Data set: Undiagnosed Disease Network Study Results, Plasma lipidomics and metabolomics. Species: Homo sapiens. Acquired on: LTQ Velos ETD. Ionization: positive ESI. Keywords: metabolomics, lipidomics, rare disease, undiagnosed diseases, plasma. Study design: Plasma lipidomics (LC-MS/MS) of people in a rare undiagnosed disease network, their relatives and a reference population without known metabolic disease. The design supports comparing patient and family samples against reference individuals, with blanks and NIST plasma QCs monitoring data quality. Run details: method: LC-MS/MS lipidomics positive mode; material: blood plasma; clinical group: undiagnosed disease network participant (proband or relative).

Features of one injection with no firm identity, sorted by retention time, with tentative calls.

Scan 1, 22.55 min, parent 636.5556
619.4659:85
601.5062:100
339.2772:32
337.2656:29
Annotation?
Tentative composition C39H74NO5+.

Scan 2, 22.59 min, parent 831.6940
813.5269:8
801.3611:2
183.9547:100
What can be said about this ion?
Tentative composition C47H96N2O7P+. This scan alone may not settle the call.

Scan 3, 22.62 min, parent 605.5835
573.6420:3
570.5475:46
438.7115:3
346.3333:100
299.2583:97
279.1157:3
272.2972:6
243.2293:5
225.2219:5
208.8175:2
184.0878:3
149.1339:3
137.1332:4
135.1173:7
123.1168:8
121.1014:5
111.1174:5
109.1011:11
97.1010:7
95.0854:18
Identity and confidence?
Neutral losses: H2O + NH3 to 570.5475. By mass alone: 135.1173 C10H15+, 123.1168 C9H15+, 109.1011 C8H13+, 97.1010 C7H13+, 95.0854 C7H11+. Formula: undetermined. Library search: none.

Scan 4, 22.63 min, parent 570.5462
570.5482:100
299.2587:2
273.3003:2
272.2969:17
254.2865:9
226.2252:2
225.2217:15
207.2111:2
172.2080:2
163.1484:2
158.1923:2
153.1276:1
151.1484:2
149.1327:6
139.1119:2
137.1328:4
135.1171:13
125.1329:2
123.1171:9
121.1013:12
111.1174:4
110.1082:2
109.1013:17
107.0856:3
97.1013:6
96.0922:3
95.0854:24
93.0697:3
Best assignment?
Tentative composition C35H72NO4+. This scan alone may not settle the call. (p = 0.66)

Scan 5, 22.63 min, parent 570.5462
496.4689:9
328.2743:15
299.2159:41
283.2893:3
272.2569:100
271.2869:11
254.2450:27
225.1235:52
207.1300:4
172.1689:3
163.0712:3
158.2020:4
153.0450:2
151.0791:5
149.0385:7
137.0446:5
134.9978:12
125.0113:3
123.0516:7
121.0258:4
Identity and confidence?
Tentative composition C35H72NO4+. This scan alone may not settle the call. Some main peaks are unassigned, so the spectrum may be mixed.

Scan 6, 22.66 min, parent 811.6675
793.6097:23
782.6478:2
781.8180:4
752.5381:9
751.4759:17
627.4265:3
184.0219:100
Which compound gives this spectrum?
Tentative composition C47H92N2O6P+. This scan alone may not settle the call. Some main peaks are unassigned, so the spectrum may be mixed.

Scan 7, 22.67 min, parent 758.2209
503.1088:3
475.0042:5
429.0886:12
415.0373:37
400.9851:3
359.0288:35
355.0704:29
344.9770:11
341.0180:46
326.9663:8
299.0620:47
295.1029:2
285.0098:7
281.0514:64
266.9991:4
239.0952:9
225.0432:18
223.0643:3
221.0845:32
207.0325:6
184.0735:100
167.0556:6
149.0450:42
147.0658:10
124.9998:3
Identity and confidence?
By mass alone: 149.0450 C5H9O5+, 147.0658 C6H11O4+. Formula: undetermined. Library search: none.

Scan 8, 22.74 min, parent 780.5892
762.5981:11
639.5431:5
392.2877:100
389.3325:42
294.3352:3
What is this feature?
Tentative composition C45H83NO7P+.

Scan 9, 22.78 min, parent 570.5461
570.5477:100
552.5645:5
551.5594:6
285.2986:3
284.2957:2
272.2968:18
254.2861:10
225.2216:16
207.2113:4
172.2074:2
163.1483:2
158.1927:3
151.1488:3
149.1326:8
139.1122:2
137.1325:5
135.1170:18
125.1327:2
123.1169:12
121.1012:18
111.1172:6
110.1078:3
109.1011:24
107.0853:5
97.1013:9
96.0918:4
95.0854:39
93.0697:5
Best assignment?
Tentative composition C35H72NO4+. This scan alone may not settle the call. (p = 0.60)

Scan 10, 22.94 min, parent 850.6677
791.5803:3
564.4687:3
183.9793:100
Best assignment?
Tentatively the lipid PC 42:3 (C50H94NO8P, [M+H-H2O]+). (p = 0.56)

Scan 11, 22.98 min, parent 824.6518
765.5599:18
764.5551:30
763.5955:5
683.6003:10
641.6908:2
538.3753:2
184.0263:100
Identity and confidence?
Tentative composition C48H91NO7P+. This scan alone may not settle the call. Some main peaks are unassigned, so the spectrum may be mixed.

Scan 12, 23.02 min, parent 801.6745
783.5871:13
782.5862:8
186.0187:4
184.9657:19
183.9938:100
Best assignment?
Tentative composition C46H92N2O6P+. The selected precursor is its M+2 isotope peak.

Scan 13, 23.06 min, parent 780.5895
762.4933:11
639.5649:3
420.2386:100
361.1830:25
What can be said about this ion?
Composition C45H83NO7P+; not identified further. This scan alone may not settle the call.

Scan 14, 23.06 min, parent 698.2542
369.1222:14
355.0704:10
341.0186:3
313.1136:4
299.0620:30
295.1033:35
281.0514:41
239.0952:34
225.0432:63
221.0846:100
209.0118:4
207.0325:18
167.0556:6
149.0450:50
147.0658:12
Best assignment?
By mass alone: 149.0450 C5H9O5+, 147.0658 C6H11O4+. Formula: undetermined. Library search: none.

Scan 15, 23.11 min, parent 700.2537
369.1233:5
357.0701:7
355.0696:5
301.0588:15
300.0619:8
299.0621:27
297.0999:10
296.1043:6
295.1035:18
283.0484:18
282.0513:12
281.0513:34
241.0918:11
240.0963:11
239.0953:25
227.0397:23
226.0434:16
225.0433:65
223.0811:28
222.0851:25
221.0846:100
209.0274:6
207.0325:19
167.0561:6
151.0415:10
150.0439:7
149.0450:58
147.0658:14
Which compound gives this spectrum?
By mass alone: 167.0561 C6H7N4O2+, 149.0450 C5H9O5+. Formula: undetermined. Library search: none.
